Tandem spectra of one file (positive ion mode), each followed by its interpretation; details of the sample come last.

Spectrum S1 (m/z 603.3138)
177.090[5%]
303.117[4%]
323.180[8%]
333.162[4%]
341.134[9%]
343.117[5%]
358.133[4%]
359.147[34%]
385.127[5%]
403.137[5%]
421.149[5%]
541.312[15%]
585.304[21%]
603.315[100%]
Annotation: Ion formula probably C31H48NaO10+. tR 11.9 min.
Fragment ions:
603.315 precursor
585.304 C31H46NaO9+ (loss of H2O)
541.312 C30H46NaO7+ (loss of CH2O3)
421.149 C21H25O9+
403.137 C19H24NaO8+
359.147 C18H24NaO6+
341.134 C18H22NaO5+
323.180 C25H23+
303.117 C24H15+
177.090 C11H13O2+
Ranked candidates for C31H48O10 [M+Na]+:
Strevertene A, CC1C=CC=CC=CC=CC=CC(O)C(C(=O)O)C(O)CC(O)CCCC(O)CC(O)CC(O)C(C)C(=O)OC1C 0.21
other 0.79

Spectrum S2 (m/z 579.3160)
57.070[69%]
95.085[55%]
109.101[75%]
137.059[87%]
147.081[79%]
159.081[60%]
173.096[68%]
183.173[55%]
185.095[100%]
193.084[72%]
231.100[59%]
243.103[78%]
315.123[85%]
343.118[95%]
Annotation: Ion formula probably C31H47O10+. A better scan would help confirm this. tR 11.8 min.

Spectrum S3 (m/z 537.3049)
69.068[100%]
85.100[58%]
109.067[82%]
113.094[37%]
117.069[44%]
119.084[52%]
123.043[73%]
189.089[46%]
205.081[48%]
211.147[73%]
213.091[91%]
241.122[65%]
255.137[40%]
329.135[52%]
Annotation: No confident match or formula. tR 11.6 min.

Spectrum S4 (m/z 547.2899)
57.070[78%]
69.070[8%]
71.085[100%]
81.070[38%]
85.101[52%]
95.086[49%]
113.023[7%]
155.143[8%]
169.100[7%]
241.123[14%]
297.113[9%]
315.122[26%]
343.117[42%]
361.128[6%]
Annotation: Ion formula probably C30H43O9+. tR 11.9 min.
Fragment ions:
361.128 C19H21O7+
343.117 C19H19O6+
315.122 C18H19O5+
241.123 C16H17O2+
169.100 C13H13+
155.143 C10H19O+
113.023 C5H5O3+
95.086 C7H11+
85.101 C6H13+
81.070 C6H9+
71.085 C5H11+
69.070 C5H9+
57.070 C4H9+

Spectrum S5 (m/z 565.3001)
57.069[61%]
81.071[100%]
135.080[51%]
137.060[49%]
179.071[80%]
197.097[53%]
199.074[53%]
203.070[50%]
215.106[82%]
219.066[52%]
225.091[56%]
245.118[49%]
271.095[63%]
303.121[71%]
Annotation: Ion formula probably C30H45O10+. tR 11.7 min.
Fragment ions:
303.121 C17H19O5+
245.118 C15H17O3+
225.091 C15H13O2+
219.066 C12H11O4+
215.106 C14H15O2+
203.070 C12H11O3+
137.060 C8H9O2+
135.080 C9H11O+
81.071 C6H9+
57.069 C4H9+

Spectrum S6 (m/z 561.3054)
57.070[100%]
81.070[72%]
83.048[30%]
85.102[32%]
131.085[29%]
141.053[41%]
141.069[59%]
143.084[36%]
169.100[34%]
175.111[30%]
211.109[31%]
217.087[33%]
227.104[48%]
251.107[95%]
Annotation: Ion formula probably C31H45O9+. A better scan would help confirm this. tR 11.6 min.
Fragment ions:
251.107 C17H15O2+
217.087 C13H13O3+
175.111 C12H15O+
169.100 C13H13+
141.069 C11H9+
131.085 C10H11+
81.070 C6H9+
57.070 C4H9+

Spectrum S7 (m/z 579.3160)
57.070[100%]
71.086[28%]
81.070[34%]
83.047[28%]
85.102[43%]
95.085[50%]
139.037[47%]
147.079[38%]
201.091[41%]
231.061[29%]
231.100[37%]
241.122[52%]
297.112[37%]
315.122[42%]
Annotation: Ion formula probably C31H47O10+. tR 11.8 min.
Fragment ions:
315.122 C18H19O5+
297.112 C18H17O4+
241.122 C16H17O2+
231.100 C14H15O3+
201.091 C13H13O2+
95.085 C7H11+
85.102 C6H13+
81.070 C6H9+
71.086 C5H11+
57.070 C4H9+

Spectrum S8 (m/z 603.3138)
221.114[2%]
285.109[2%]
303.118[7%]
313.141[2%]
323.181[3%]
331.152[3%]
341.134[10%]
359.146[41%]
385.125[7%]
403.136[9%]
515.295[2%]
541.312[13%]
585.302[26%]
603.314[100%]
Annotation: C31H48NaO10+; most likely C31H48O10 as [M+Na]+. No structure assigned. tR 11.8 min.
Fragment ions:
603.314 precursor
585.302 C31H46NaO9+ (loss of H2O)
541.312 C30H46NaO7+ (loss of CH2O3)
403.136 C19H24NaO8+
385.125 C19H22NaO7+
359.146 C18H24NaO6+
331.152 C17H24NaO5+
313.141 C17H22NaO4+
303.118 C24H15+
285.109 C15H18NaO4+
221.114 C11H18NaO3+
Ranked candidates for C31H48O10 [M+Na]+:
Strevertene A, CC1C=CC=CC=CC=CC=CC(O)C(C(=O)O)C(O)CC(O)CCCC(O)CC(O)CC(O)C(C)C(=O)OC1C 0.17
CCCCCCCCCCCC(=O)OC1C2OC(=O)C(C2C(C)C)C2(O)C3OC3C3(CC(O)(C(C)O)C(=O)O3)C12C (in silico) 0.10
other 0.73

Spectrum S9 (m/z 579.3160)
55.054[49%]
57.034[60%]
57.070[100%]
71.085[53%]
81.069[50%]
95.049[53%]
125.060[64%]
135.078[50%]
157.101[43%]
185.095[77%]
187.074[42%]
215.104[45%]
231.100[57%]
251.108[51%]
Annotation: Ion formula probably C31H47O10+. tR 11.6 min.
Fragment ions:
185.095 C13H13O+
157.101 C12H13+
125.060 C7H9O2+
95.049 C6H7O+
81.069 C6H9+
71.085 C5H11+
57.070 C4H9+
57.034 C3H5O+
55.054 C4H7+

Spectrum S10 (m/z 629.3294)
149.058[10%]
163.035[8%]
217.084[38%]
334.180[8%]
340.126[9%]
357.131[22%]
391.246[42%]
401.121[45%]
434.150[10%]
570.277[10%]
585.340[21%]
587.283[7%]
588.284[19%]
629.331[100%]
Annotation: Ion formula probably C33H50NaO10+. tR 11.7 min.
Fragment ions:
629.331 precursor
587.283 C30H44NaO10+ (loss of C3H6)
585.340 C32H50NaO8+ (loss of CO2)
401.121 C19H22NaO8+
391.246 C21H36NaO5+
357.131 C18H22NaO6+
217.084 C11H14NaO3+

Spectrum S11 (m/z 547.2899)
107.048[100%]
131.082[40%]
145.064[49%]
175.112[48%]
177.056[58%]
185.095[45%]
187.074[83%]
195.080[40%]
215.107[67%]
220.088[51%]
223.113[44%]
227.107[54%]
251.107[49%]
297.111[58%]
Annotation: Ion formula probably C30H43O9+. tR 11.6 min.
Fragment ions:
297.111 C18H17O4+
251.107 C17H15O2+
227.107 C15H15O2+
220.088 C16H12O+•
215.107 C14H15O2+
195.080 C14H11O+
187.074 C12H11O2+
185.095 C13H13O+
175.112 C12H15O+

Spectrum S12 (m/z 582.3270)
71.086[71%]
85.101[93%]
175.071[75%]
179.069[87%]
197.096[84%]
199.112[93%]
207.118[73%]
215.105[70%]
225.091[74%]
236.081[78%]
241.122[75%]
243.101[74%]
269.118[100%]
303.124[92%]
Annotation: Ion formula probably C30H48NO10+. This ion alone may not settle the call. tR 11.6 min.
Fragment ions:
243.101 C15H15O3+
241.122 C16H17O2+
225.091 C15H13O2+
199.112 C14H15O+
197.096 C14H13O+
85.101 C6H13+
71.086 C5H11+

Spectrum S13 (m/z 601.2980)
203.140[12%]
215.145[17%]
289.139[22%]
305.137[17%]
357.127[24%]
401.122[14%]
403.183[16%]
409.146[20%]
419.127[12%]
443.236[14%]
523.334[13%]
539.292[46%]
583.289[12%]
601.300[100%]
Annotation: The ion is C31H46NaO10+. A better scan would help confirm this. tR 11.7 min.

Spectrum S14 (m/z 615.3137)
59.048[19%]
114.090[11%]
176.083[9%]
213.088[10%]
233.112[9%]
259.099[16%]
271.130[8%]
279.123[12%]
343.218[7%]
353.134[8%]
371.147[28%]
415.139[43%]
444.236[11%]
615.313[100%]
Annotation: Ion formula probably C32H48NaO10+. This ion alone may not settle the call. tR 11.8 min.

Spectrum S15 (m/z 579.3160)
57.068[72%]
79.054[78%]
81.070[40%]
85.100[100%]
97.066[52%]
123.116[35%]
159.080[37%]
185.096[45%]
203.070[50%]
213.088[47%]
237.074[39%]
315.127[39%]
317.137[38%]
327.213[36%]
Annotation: Ion formula probably C31H47O10+. tR 11.7 min.
Fragment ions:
203.070 C12H11O3+
185.096 C13H13O+
159.080 C11H11O+
123.116 C9H15+
85.100 C6H13+
81.070 C6H9+
79.054 C6H7+

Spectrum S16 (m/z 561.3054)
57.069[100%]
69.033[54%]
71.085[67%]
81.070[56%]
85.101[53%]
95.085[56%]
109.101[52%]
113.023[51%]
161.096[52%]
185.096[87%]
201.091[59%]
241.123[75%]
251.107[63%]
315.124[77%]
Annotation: Ion formula probably C31H45O9+. tR 11.5 min.
Fragment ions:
241.123 C16H17O2+
201.091 C13H13O2+
185.096 C13H13O+
161.096 C11H13O+
113.023 C5H5O3+
109.101 C8H13+
95.085 C7H11+
85.101 C6H13+
81.070 C6H9+
71.085 C5H11+
69.033 C4H5O+
57.069 C4H9+

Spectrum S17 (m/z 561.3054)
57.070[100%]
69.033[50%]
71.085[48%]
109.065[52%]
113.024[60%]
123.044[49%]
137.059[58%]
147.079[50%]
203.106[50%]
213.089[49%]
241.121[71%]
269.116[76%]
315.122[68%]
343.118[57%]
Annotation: Ion formula probably C31H45O9+. tR 11.5 min.
Fragment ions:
343.118 C19H19O6+
315.122 C18H19O5+
269.116 C17H17O3+
241.121 C16H17O2+
203.106 C13H15O2+
147.079 C10H11O+
137.059 C8H9O2+
123.044 C7H7O2+
113.024 C5H5O3+
109.065 C7H9O+
71.085 C5H11+
69.033 C4H5O+
57.070 C4H9+

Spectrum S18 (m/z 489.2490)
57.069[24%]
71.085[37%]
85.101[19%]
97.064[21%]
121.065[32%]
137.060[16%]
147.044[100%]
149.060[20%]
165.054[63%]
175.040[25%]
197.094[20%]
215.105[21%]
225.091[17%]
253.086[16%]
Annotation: Fragments with one fitting formula: 137.060 C8H9O2+, 121.065 C8H9O+, 85.101 C6H13+, 71.085 C5H11+, 57.069 C4H9+. tR 11.9 min.

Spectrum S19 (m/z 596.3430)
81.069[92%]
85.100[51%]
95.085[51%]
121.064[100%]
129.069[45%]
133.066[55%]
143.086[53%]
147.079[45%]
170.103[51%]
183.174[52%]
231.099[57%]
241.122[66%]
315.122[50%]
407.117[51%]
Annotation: The ion is C31H50NO10+. A better scan would help confirm this. tR 11.6 min.
Fragment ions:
315.122 C18H19O5+
241.122 C16H17O2+
183.174 C12H23O+
143.086 C11H11+
129.069 C10H9+
121.064 C8H9O+
95.085 C7H11+
81.069 C6H9+

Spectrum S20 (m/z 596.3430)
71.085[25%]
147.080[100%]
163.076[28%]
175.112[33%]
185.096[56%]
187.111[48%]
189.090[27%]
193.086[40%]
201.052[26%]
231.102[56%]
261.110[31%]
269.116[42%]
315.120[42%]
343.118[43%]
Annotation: Ion formula probably C31H50NO10+. tR 11.5 min.
Fragment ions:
269.116 C17H17O3+
231.102 C14H15O3+
193.086 C11H13O3+
189.090 C12H13O2+
187.111 C13H15O+
185.096 C13H13O+
175.112 C12H15O+
147.080 C10H11O+
71.085 C5H11+

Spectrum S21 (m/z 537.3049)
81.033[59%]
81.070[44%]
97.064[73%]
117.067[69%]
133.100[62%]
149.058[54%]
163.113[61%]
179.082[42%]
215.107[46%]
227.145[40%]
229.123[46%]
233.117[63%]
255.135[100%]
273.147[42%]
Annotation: Fragments with one fitting formula: 81.070 C6H9+, 81.033 C5H5O+. tR 11.6 min.

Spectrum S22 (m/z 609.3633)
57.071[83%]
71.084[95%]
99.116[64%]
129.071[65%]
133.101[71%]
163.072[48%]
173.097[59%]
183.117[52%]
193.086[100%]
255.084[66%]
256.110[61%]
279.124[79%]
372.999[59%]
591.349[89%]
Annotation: The ion is C33H53O10+. A better scan would help confirm this. tR 11.7 min.

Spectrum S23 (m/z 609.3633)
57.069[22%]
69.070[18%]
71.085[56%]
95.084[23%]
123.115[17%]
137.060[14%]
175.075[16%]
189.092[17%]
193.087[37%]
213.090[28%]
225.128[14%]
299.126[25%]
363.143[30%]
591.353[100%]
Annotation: C33H53O10+; most likely C33H52O10 as [M+H]+. No structure assigned. tR 11.7 min.
Fragment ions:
591.353 C33H51O9+ (loss of H2O)
363.143 C19H23O7+
299.126 C18H19O4+
225.128 C16H17O+
193.087 C11H13O3+
175.075 C11H11O2+
137.060 C8H9O2+
71.085 C5H11+
69.070 C5H9+
57.069 C4H9+

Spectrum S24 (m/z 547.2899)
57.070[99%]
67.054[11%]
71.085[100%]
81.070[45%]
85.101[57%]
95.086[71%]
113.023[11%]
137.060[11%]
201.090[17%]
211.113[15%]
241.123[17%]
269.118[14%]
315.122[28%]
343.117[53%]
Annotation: Ion formula probably C30H43O9+. tR 11.8 min.
Fragment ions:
343.117 C19H19O6+
315.122 C18H19O5+
269.118 C17H17O3+
241.123 C16H17O2+
201.090 C13H13O2+
137.060 C8H9O2+
113.023 C5H5O3+
95.086 C7H11+
85.101 C6H13+
81.070 C6H9+
71.085 C5H11+
67.054 C5H7+
57.070 C4H9+

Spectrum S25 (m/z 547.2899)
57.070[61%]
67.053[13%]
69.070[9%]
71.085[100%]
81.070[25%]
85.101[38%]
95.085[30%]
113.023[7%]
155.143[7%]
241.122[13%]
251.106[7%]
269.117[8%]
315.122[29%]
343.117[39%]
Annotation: Ion formula probably C30H43O9+. tR 11.8 min.
Fragment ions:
343.117 C19H19O6+
315.122 C18H19O5+
269.117 C17H17O3+
251.106 C17H15O2+
241.122 C16H17O2+
155.143 C10H19O+
113.023 C5H5O3+
95.085 C7H11+
85.101 C6H13+
81.070 C6H9+
71.085 C5H11+
69.070 C5H9+
67.053 C5H7+
57.070 C4H9+

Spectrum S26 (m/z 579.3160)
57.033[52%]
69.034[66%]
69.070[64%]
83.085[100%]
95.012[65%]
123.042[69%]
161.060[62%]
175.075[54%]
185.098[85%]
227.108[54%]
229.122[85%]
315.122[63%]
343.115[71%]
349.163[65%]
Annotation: Ion formula probably C31H47O10+. A better scan would help confirm this. tR 11.8 min.
Fragment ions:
349.163 C19H25O6+
315.122 C18H19O5+
229.122 C15H17O2+
175.075 C11H11O2+
161.060 C10H9O2+
95.012 C5H3O2+
83.085 C6H11+
69.070 C5H9+
69.034 C4H5O+
57.033 C3H5O+

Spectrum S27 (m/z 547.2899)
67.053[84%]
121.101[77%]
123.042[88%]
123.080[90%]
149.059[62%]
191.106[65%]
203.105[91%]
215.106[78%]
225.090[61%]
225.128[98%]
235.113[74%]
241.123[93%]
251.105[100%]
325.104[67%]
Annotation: The ion is C30H43O9+. This ion alone may not settle the call. tR 11.6 min.

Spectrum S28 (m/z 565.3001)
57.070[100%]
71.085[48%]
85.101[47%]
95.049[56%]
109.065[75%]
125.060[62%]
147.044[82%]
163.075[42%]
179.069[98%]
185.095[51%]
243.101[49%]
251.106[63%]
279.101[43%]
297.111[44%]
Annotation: Ion formula probably C30H45O10+. tR 11.6 min.
Fragment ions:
297.111 C18H17O4+
279.101 C18H15O3+
251.106 C17H15O2+
243.101 C15H15O3+
179.069 C10H11O3+
163.075 C10H11O2+
147.044 C9H7O2+
125.060 C7H9O2+
109.065 C7H9O+
95.049 C6H7O+
85.101 C6H13+
71.085 C5H11+
57.070 C4H9+

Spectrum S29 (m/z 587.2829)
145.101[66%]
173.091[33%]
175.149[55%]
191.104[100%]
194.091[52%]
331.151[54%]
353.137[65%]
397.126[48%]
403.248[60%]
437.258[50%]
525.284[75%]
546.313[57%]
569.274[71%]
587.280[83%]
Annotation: Ion formula probably C30H44NaO10+. tR 11.7 min.
Fragment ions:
587.280 precursor
569.274 C30H42NaO9+ (loss of H2O)
403.248 C24H35O5+
397.126 C20H22NaO7+
331.151 C17H24NaO5+
191.104 C10H16NaO2+
175.149 C13H19+
145.101 C11H13+

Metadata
Source: Austrobuxus carunculatus
Preparation in this study: Fruit extracted with ethyl acetate; Agilent 6540 Q-TOF LC-MS/MS, DDA, positive ionisation.
Extract: ethyl acetate
Material: fruit
Method: Agilent 6540 Q-TOF, DDA, positive mode
Data set: Austrobuxus carunculatus submission
MassIVE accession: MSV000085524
